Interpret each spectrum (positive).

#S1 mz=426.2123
strong (>30%): 409.188 [C21H29O8+] 391.175 373.165 [C21H25O6+] 363.181 [C20H27O6+] 345.170 [C20H25O5+]
medium (5-30%): 409.147 391.213 391.137 377.161 [C20H25O7+] 373.203 363.143 359.149 [C20H23O6+] 355.187 355.153 349.165 [C19H25O6+] 345.133 331.155 [C19H23O5+] 327.197 327.160 [C20H23O4+] 317.176 [C19H25O4+] 317.139 [C18H21O5+] 313.144 [C19H21O4+] 303.160 [C18H23O4+] 299.165 [C19H23O3+] 288.196 [C18H26NO2+] 285.149 [C18H21O3+] 281.154 [C19H21O2+] 271.169 271.134 267.139 [C18H19O2+] 257.154 239.144 215.107 [C14H15O2+] 173.096 [C12H13O+] 119.086 [C9H11+] 107.086 [C8H11+]
Assignment: Ion C21H32NO8+, likely [M+NH4]+ of C21H28O8; structure open. Confidence 0.96. Observed at 6.9 min.

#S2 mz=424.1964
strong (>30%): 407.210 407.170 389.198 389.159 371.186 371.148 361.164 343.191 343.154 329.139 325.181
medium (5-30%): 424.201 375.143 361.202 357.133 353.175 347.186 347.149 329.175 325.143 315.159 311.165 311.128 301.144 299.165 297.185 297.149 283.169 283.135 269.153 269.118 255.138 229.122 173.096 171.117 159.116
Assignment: Ion C21H30NO8+, likely [M+NH4]+ of C21H26O8; structure open. Observed at 6.9 min.

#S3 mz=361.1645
strong (>30%): 361.164 [C20H25O6+ precursor] 343.154 [C20H23O5+] 315.159 297.149 [C19H21O3+]
medium (5-30%): 343.191 325.180 325.143 301.144 [C18H21O4+] 297.185 283.133 [C18H19O3+] 279.137 269.154 [C18H21O2+] 255.137 251.143 [C18H19O+] 241.122 237.128 [C17H17O+] 227.143 227.106 223.149 [C17H19+] 213.127 211.112 [C15H15O+] 209.132 [C16H17+] 199.112 [C14H15O+] 197.133 [C15H17+] 195.117 [C15H15+] 173.096 [C12H13O+] 171.117 [C13H15+] 161.096 [C11H13O+] 159.117 [C12H15+] 159.080 [C11H11O+] 157.101 [C12H13+] 145.101 [C11H13+] 133.101 [C10H13+] 119.086 [C9H11+] 109.065 [C7H9O+] 107.086 [C8H11+]
Assignment: Ion C20H25O6+, likely [M+H]+ of C20H24O6; structure open. Confidence 0.87. Observed at 6.9 min.

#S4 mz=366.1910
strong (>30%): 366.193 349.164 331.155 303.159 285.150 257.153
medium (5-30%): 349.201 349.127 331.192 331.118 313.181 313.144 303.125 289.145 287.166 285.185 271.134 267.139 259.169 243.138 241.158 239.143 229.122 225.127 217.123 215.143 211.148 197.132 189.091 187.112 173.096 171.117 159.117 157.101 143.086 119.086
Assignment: Ion C19H28NO6+, likely [M+NH4]+ of C19H24O6; structure open. Observed at 7.0 min.

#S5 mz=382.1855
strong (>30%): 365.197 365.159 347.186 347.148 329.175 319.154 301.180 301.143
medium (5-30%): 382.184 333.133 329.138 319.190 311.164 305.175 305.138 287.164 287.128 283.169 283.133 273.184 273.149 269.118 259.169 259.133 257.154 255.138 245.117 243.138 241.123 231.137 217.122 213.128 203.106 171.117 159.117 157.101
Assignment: Ion C19H28NO7+, likely [M+NH4]+ of C19H24O7; structure open. Observed at 7.0 min.

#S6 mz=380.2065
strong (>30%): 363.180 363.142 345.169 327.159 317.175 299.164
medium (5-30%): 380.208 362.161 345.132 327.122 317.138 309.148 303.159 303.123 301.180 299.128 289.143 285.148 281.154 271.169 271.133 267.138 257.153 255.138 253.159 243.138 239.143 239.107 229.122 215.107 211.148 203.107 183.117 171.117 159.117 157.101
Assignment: Ion C20H30NO6+, likely [M+NH4]+ of C20H26O6; structure open. Observed at 7.0 min.

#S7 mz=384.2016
strong (>30%): 367.175 [C19H27O7+] 349.165 [C19H25O6+] 331.154 [C19H23O5+] 321.170 [C18H25O5+] 307.154 303.159 [C18H23O4+]
medium (5-30%): 367.136 349.201 349.127 335.149 [C18H23O6+] 331.190 321.133 317.139 [C18H21O5+] 313.144 [C19H21O4+] 289.144 [C17H21O4+] 285.149 [C18H21O3+] 275.164 [C17H23O3+] 275.128 [C16H19O4+] 271.133 [C17H19O3+] 261.149 [C16H21O3+] 257.153 247.132 243.138 [C16H19O2+] 229.122 225.128 [C16H17O+] 219.138 215.107 203.107 [C13H15O2+] 173.096 [C12H13O+] 163.075 [C10H11O2+] 159.117 [C12H15+] 157.101 [C12H13+] 145.101 [C11H13+] 135.117 [C10H15+] 119.086 [C9H11+] 95.086 [C7H11+]
Assignment: Ion C19H30NO7+, likely [M+NH4]+ of C19H26O7; structure open. Confidence 0.97. Observed at 7.0 min.

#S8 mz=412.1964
strong (>30%): 395.168 377.198 377.159 359.186 359.148 349.165 [C19H25O6+] 331.191 331.154 317.139 [C18H21O5+]
medium (5-30%): 395.208 363.144 [C19H23O7+] 349.202 345.134 [C19H21O6+] 341.176 341.138 335.186 [C19H27O5+] 335.149 [C18H23O6+] 317.175 [C19H25O4+] 313.180 313.144 [C19H21O4+] 303.160 [C18H23O4+] 299.164 [C19H23O3+] 299.128 [C18H19O4+] 289.144 [C17H21O4+] 285.149 [C18H21O3+] 271.170 [C18H23O2+] 271.133 [C17H19O3+] 257.154 [C17H21O2+] 257.118 243.138 229.122 225.128 [C16H17O+] 213.127 [C15H17O+] 173.096 [C12H13O+] 119.086 [C9H11+] 107.086 [C8H11+]
Assignment: Ion C20H30NO8+, likely [M+NH4]+ of C20H26O8; structure open. Confidence 0.96. Observed at 7.0 min.

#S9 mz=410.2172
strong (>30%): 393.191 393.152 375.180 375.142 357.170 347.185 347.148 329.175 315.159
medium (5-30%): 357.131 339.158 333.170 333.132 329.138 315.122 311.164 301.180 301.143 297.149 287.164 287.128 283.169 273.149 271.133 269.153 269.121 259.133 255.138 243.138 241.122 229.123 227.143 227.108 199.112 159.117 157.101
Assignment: Ion C21H32NO7+, likely [M+NH4]+ of C21H28O7; structure open. Observed at 7.0 min.

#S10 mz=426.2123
strong (>30%): 409.186 [C21H29O8+] 391.174 373.164 363.181 [C20H27O6+] 345.170 [C20H25O5+] 331.154 [C19H23O5+] 327.159 [C20H23O4+]
medium (5-30%): 391.213 391.135 377.160 [C20H25O7+] 373.203 363.142 359.149 355.192 355.153 349.165 [C19H25O6+] 345.207 327.196 317.175 [C19H25O4+] 317.138 313.143 [C19H21O4+] 303.160 [C18H23O4+] 299.165 [C19H23O3+] 299.128 [C18H19O4+] 295.133 [C19H19O3+] 285.149 [C18H21O3+] 271.133 267.139 [C18H19O2+] 257.154 [C17H21O2+] 243.138 215.128 [C11H19O4+] 201.091 [C13H13O2+] 135.081 [C9H11O+] 133.101 [C10H13+] 119.086 [C9H11+] 107.086 [C8H11+]
Assignment: Ion C21H32NO8+, likely [M+NH4]+ of C21H28O8; structure open. Confidence 0.97. Observed at 7.0 min.

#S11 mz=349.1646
strong (>30%): 349.165 [C19H25O6+ precursor] 331.191 331.154 313.180 313.144 [C19H21O4+] 303.159 [C18H23O4+] 285.185 285.149 [C18H21O3+] 271.133 [C17H19O3+] 257.154 [C17H21O2+] 243.138 [C16H19O2+] 229.122 [C15H17O2+] 171.117 [C13H15+] 145.101 [C11H13+]
medium (5-30%): 303.196 289.144 [C17H21O4+] 271.166 267.138 [C18H19O2+] 239.143 [C17H19O+] 225.127 [C16H17O+] 215.143 215.107 [C14H15O2+] 211.149 [C16H19+] 203.107 [C13H15O2+] 197.132 [C15H17+] 187.112 [C13H15O+] 185.132 [C14H17+] 185.096 [C13H13O+] 173.096 [C12H13O+] 161.096 [C11H13O+] 159.117 [C12H15+] 157.101 [C12H13+] 151.076 [C9H11O2+] 133.101 [C10H13+] 119.086 [C9H11+] 107.086 [C8H11+]
Assignment: Ion C19H25O6+, likely [M+H]+ of C19H24O6; structure open. Confidence 0.88. Observed at 7.0 min.

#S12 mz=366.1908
strong (>30%): 349.164 331.154 [C19H23O5+] 313.144 [C19H21O4+] 303.159 285.149 [C18H21O3+]
medium (5-30%): 349.202 349.128 331.191 331.118 317.137 313.180 303.123 289.144 [C17H21O4+] 287.164 [C18H23O3+] 285.185 275.164 [C17H23O3+] 271.133 [C17H19O3+] 267.138 [C18H19O2+] 259.169 [C17H23O2+] 257.154 [C17H21O2+] 257.118 [C16H17O3+] 243.138 [C16H19O2+] 241.159 [C17H21O+] 239.143 [C17H19O+] 229.122 [C15H17O2+] 225.128 [C16H17O+] 203.106 [C13H15O2+] 197.133 [C15H17+] 185.133 [C14H17+] 173.133 [C13H17+] 171.117 [C13H15+] 157.101 [C12H13+] 145.101 [C11H13+] 142.159 119.086 [C9H11+] 113.060 [C6H9O2+]
Assignment: Ion C19H28NO6+, likely [M+NH4]+ of C19H24O6; structure open. Confidence 0.99. Observed at 7.1 min.

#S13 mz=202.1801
strong (>30%): 202.180 [C11H24NO2+ precursor] 142.159 [C9H20N+]
medium (5-30%): 90.056 [C3H8NO2+]
weak (<5%): 96.045
Assignment: Ion C11H24NO2+, likely [M+H]+ of C11H23NO2; structure open. Confidence 0.89. Observed at 7.1 min.

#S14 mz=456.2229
strong (>30%): 439.203 421.185 403.214 403.170 393.192 [C21H29O7+] 389.159 [C21H25O7+] 379.176 [C20H27O7+] 375.180 361.164 357.169 343.154 [C20H23O5+] 131.071 [C6H11O3+]
medium (5-30%): 421.142 385.209 385.159 375.221 357.206 347.188 [C20H27O5+] 329.175 [C20H25O4+] 325.143 315.159 [C19H23O4+] 301.144 297.148 269.154 259.133 [C16H19O3+] 243.137 191.107 [C12H15O2+] 177.091 [C11H13O2+] 173.096 [C12H13O+] 149.096 [C10H13O+] 145.101 [C11H13+] 133.101 [C10H13+] 107.086 [C8H11+] 95.050 [C6H7O+] 93.070 [C7H9+] 83.050 [C5H7O+]
Assignment: Ion C22H34NO9+, likely [M+NH4]+ of C22H30O9; structure open. Confidence 0.94. Observed at 7.1 min.

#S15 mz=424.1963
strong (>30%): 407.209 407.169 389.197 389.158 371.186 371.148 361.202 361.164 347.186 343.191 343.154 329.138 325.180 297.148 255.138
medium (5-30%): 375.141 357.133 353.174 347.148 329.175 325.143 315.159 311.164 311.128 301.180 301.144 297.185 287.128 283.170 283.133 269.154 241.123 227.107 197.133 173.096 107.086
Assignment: Ion formula probably C21H30NO8+. The call may need more than this one scan. Observed at 7.1 min.

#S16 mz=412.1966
strong (>30%): 395.170 [C20H27O8+] 377.197 377.159 363.144 359.186 359.148 349.165 [C19H25O6+] 335.149 [C18H23O6+] 331.191 331.154 [C19H23O5+] 317.139 [C18H21O5+] 313.144 [C19H21O4+] 303.160 [C18H23O4+] 299.128 [C18H19O4+] 271.133 [C17H19O3+]
medium (5-30%): 395.208 349.202 345.134 [C19H21O6+] 341.175 335.187 [C19H27O5+] 317.175 [C19H25O4+] 313.181 299.164 289.144 [C17H21O4+] 285.149 [C18H21O3+] 271.169 [C18H23O2+] 257.154 [C17H21O2+] 257.117 253.123 [C17H17O2+] 245.154 [C16H21O2+] 243.138 [C16H19O2+] 229.122 [C15H17O2+] 215.108 [C14H15O2+] 133.102 [C10H13+] 119.086 [C9H11+] 81.071 [C6H9+]
Assignment: Ion C20H30NO8+, likely [M+NH4]+ of C20H26O8; structure open. Confidence 0.97. Observed at 7.1 min.

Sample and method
Source given for the study: environmental samples
Mass spectrometer: Q Exactive
Preparation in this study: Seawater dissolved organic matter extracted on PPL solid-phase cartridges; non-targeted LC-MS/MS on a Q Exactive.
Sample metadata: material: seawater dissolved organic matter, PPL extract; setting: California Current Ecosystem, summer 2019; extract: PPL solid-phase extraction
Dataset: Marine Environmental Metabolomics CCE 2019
